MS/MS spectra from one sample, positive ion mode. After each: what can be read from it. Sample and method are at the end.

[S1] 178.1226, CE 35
178.1227 100 C11H16NO+ (precursor)
88.0221 28
119.0494 27 C8H7O+ loss of C3H9N
149.1199 19 C10H15N+•
137.0458 16
58.0658 14 C3H8N+
91.0547 13 C7H7+ loss of C4H9NO
150.0268 10
163.1358 10
135.1042 5 C9H13N+•
Which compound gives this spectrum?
Tentative composition C11H16NO+. The call may need more than this one scan. The spectrum may be mixed. It comes off at 442 s.
Possible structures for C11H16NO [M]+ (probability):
trimethyl(phenacyl)azanium, C[N+](C)(C)CC(=O)c1ccccc1 (0.28)
(2-formylphenyl)methyl-trimethylazanium, C[N+](C)(C)Cc1ccccc1C=O (0.17)
(3-formylphenyl)methyl-trimethylazanium, C[N+](C)(C)Cc1cccc(C=O)c1 (0.05)
[(E)-2-(4-hydroxyphenyl)ethenyl]-trimethylazanium, C[N+](C)(C)C=Cc1ccc(O)cc1 (0.04)
not listed (0.46)

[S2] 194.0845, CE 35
194.0845 100 C7H16NO3S+ (precursor)
72.0815 64 C4H10N+
123.0112 22 C3H7O3S+ loss of C4H9N
135.0441 15
147.0804 9
71.0736 6
141.0215 3
58.0659 3 C3H8N+
59.0499 2
Best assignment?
Tentative composition C7H16NO3S+. It comes off at 457 s.

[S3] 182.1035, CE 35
137.0457 100 C5H5N4O+ loss of C2H7N
154.0101 15
135.9998 11
135.9917 9
117.9813 6
177.0264 6
99.9709 5
103.0394 4
154.0030 4
159.0155 4
Annotation?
C7H12N5O+; most likely C7H11N5O as [M+H]+. No structure assigned. This scan alone may not settle the call. It comes off at 421 s.

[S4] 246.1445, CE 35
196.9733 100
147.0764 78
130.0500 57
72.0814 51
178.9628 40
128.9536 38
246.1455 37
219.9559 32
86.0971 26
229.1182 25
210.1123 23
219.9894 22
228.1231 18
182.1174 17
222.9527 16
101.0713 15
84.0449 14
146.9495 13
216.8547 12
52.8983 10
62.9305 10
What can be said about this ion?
Tentative composition C10H20N3O4+. The spectrum may be mixed. It comes off at 436 s.

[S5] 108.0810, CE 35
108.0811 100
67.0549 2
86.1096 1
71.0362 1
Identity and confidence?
Tentative composition C7H10N+. It comes off at 421 s.

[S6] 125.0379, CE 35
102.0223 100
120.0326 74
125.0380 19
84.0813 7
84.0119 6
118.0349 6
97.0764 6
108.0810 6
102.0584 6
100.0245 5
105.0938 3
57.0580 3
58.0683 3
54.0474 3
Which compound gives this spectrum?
No confident formula. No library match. It comes off at 411 s.

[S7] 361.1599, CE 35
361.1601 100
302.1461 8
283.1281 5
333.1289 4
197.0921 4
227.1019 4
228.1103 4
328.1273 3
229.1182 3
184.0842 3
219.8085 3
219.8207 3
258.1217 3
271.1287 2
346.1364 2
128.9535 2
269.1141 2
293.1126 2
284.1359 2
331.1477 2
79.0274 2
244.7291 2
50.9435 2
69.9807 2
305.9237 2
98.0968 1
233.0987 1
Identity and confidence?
Tentative composition C15H25N2O8+. It comes off at 437 s.

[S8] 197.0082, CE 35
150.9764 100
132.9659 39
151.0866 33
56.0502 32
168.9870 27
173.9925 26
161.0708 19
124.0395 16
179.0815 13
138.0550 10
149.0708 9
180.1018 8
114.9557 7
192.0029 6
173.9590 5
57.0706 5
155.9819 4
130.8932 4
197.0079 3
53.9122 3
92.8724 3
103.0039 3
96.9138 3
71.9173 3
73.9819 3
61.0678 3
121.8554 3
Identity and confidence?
Reads as inorganic or metal-containing ion. This scan alone may not settle the call. It comes off at 450 s.

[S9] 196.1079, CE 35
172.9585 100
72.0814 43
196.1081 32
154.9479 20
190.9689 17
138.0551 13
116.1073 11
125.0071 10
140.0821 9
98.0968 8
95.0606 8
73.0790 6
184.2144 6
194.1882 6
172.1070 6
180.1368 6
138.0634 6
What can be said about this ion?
Fragments with one fitting formula: 140.0821 C6H10N3O+, 138.0551 C7H8NO2+, 116.1073 C6H14NO+, 98.0968 C6H12N+, 95.0606 C5H7N2+. No confident formula. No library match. It comes off at 455 s.

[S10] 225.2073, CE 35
96.0812 100 C6H10N+
208.1806 73 C12H22N3+ loss of NH3
225.2071 63 C12H25N4+ (precursor)
70.0658 24 C4H8N+
139.1230 21 C8H15N2+ loss of C4H10N2
113.1076 12 C6H13N2+
176.0257 11
220.1126 8
158.0149 8
153.0096 8
134.9991 7
180.1748 4
82.0658 4
87.0923 3
204.1951 3
101.9505 3
111.0922 3
139.0877 3
146.8125 3
75.9241 3
94.0655 3
68.9597 2
80.0571 2
114.9937 2
80.1149 2
Identity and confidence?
C12H25N4+; most likely C12H24N4 as [M+H]+. No structure assigned. It comes off at 424 s.
Possible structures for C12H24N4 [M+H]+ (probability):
CC1CC2NC(C)NC3NC(C)CC(N1)C23 (0.14)
5,12-dimethyl-1,4,8,11-tetrazacyclotetradeca-4,11-diene, CC1=NCCNCCC(C)=NCCNCC1 (0.10)
CC1CC2NC(C)CC3NC(C)CC(N1)N32 (0.04)
not listed (0.72)

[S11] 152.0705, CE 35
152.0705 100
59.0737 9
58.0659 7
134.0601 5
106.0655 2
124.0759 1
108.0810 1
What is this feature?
C8H10NO2+; most likely C8H9NO2 as [M+H]+. No structure assigned. It comes off at 452 s.

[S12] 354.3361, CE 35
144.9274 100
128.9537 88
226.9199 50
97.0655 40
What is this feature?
Tentative composition C22H44NO2+. Much of the strong signal is not assigned to this ion. It comes off at 427 s.

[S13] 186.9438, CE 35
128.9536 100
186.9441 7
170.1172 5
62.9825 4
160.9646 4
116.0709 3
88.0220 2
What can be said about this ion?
Reads as inorganic or metal-containing ion. It comes off at 443 s.

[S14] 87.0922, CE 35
70.0658 100 C4H8N+ loss of NH3
87.0922 25 C4H11N2+ (precursor)
53.0394 4
58.0659 3
Which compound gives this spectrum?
C4H11N2+; most likely C4H10N2 as [M+H]+. No structure assigned. It comes off at 435 s.

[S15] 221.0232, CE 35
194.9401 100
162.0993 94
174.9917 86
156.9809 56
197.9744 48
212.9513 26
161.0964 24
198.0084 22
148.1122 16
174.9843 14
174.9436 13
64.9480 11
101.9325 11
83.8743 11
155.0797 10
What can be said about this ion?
Reads as inorganic or metal-containing ion. It comes off at 460 s.

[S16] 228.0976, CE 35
112.0508 100 C4H6N3O+
95.0860 52 C7H11+
141.0005 37
175.1479 33
170.0268 29
109.1015 29 C8H13+
81.0704 25 C6H9+
193.1586 22
83.0860 21 C6H11+
67.0548 21 C5H7+
128.9535 19
95.0496 13 C6H7O+
97.1015 13 C7H13+
71.0498 12 C4H7O+
210.1125 11
211.1694 9
69.0705 9 C5H9+
111.0808 7 C7H11O+
151.1482 7
137.0961 6
55.0550 6 C4H7+
182.1175 6
119.0857 6
105.0449 5 C6H5N2+
149.1325 5
133.1009 5
158.8473 4
97.0652 4 C6H9O+
Identity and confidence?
[M+H]+ of C9H13N3O4; a weak lead is Deoxycytidine, N=c1ccn(C2CC(O)C(CO)O2)c(O)n1 or something close to it. It comes off at 434 s.
Possible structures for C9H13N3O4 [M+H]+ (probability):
Deoxycytidine, N=c1ccn(C2CC(O)C(CO)O2)c(O)n1 (0.35)
CC1OC(n2ccc(N)nc2=O)C(O)C1O (0.04)
Pentopyranine-C, N=c1ccn(C2OCC(O)CC2O)c(O)n1 (0.03)
not listed (0.58)

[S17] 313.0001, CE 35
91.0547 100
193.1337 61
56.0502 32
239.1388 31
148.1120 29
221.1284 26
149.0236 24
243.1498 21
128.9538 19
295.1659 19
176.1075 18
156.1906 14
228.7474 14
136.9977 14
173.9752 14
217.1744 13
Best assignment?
Fragments with one fitting formula: 91.0547 C7H7+. Possible markers: 91.0547 (benzyl or tropylium). No confident formula. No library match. It comes off at 426 s.

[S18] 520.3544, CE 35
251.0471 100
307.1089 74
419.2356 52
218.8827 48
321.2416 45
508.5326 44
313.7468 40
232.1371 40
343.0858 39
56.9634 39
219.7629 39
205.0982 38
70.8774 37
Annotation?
Tentative composition C30H51NO4P+. This scan alone may not settle the call. It comes off at 426 s.

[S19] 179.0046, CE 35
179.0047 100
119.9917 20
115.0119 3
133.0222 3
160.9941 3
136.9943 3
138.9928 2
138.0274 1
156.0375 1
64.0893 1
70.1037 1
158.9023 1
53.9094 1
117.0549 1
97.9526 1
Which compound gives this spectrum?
Losses from the precursor: H2O to 160.9941, C2H2O to 136.9943. No confident formula. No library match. It comes off at 466 s.

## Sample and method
MS platform: Q Exactive
This injection: method: HILIC positive mode DDA; run type: pooled QC; material: Marine particulate matter; chromatography: HILIC; SeQuant ZIC- pHILIC (150 x 2.1mm,5um)
Title: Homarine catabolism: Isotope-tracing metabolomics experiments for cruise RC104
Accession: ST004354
